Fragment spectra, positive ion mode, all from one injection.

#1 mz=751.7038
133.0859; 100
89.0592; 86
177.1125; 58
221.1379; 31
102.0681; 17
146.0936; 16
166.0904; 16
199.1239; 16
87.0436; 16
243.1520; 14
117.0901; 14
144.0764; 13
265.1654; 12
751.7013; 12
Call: Fragments with one fitting formula: 89.0592 C4H9O2+, 87.0436 C4H7O2+. Retention 257 s.

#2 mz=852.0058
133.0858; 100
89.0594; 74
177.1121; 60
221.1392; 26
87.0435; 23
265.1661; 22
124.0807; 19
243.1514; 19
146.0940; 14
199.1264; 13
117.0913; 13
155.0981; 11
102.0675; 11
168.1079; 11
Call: Fragments with one fitting formula: 117.0913 C6H13O2+, 89.0594 C4H9O2+, 87.0435 C4H7O2+. Retention 262 s.

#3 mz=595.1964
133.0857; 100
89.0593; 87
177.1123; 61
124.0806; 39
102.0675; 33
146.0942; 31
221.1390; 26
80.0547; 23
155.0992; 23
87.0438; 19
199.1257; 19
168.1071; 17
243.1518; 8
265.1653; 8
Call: Fragments with one fitting formula: 89.0593 C4H9O2+, 87.0438 C4H7O2+. Retention 264 s.

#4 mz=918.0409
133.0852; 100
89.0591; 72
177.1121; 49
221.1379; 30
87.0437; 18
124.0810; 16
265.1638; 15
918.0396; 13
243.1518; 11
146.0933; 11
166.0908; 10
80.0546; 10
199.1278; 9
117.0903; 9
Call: Fragments with one fitting formula: 89.0591 C4H9O2+, 87.0437 C4H7O2+. Retention 265 s.

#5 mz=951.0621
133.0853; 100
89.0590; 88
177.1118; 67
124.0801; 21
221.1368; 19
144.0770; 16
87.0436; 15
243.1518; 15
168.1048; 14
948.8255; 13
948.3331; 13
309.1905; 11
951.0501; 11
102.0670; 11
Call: Fragments with one fitting formula: 89.0590 C4H9O2+, 87.0436 C4H7O2+. Retention 266 s.

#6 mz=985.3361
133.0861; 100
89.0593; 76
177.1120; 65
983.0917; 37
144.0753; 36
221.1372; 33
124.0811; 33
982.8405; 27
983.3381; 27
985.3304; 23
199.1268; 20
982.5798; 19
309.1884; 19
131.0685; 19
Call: Fragments with one fitting formula: 89.0593 C4H9O2+. Retention 267 s.

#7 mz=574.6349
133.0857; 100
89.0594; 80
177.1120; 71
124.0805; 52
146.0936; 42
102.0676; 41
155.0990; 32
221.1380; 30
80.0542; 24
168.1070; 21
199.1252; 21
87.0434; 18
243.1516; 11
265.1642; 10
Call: Fragments with one fitting formula: 89.0594 C4H9O2+, 87.0434 C4H7O2+. Retention 268 s.

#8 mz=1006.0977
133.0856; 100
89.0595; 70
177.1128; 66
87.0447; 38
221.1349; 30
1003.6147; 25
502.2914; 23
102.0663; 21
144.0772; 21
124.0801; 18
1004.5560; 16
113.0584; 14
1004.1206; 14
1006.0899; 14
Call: Fragments with one fitting formula: 89.0595 C4H9O2+, 87.0447 C4H7O2+. Retention 268 s.

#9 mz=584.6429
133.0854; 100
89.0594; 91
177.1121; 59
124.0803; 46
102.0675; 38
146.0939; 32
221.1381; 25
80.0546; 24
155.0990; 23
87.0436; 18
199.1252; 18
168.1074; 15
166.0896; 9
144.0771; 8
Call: Fragments with one fitting formula: 89.0594 C4H9O2+, 87.0436 C4H7O2+. Retention 268 s.

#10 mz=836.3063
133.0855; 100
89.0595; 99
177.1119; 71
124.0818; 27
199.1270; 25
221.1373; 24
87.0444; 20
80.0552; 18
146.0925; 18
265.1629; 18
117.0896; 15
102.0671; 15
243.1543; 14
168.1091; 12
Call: Fragments with one fitting formula: 89.0595 C4H9O2+, 87.0444 C4H7O2+. Retention 269 s.

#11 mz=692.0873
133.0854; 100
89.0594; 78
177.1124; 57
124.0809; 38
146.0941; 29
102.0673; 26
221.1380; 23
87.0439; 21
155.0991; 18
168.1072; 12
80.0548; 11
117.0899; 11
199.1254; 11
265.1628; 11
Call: Fragments with one fitting formula: 89.0594 C4H9O2+, 87.0439 C4H7O2+. Retention 269 s.

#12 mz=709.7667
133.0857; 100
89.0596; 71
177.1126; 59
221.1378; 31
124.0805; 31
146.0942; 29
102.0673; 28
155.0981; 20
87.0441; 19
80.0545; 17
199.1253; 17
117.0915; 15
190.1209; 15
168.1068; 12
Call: Fragments with one fitting formula: 117.0915 C6H13O2+, 89.0596 C4H9O2+, 87.0441 C4H7O2+. Retention 270 s.

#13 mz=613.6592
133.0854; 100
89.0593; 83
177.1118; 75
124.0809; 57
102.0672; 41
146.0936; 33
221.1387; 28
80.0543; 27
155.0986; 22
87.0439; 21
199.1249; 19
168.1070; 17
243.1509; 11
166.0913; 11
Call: Fragments with one fitting formula: 89.0593 C4H9O2+, 87.0439 C4H7O2+. Retention 270 s.

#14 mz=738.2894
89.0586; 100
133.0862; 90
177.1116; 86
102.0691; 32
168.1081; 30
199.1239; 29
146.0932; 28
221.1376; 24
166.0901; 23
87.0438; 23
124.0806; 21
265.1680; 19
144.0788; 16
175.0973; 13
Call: Fragments with one fitting formula: 89.0586 C4H9O2+, 87.0438 C4H7O2+. Retention 271 s.

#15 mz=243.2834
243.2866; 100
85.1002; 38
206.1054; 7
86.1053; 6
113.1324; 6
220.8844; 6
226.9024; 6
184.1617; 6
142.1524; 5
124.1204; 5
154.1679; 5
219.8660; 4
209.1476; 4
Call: No confident match or formula. Retention 452 s.

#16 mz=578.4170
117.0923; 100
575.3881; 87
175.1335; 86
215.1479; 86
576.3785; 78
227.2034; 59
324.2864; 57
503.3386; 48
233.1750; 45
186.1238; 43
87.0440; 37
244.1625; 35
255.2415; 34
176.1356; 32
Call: Fragments with one fitting formula: 87.0440 C4H7O2+. Retention 543 s.

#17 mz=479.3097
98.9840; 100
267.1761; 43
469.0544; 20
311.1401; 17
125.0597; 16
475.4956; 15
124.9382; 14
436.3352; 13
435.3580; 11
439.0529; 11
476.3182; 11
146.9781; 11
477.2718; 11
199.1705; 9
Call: Ion formula probably C24H48O7P+. This scan alone may not settle the call. Retention 583 s.

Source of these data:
Source: Homo sapiens
Instrument: maXis impact HD
Material: stool (fecal swab)
Method: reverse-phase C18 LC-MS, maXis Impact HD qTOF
Extract: 90% ethanol-water
Study: American Gut Phase 1 - Metabolomics
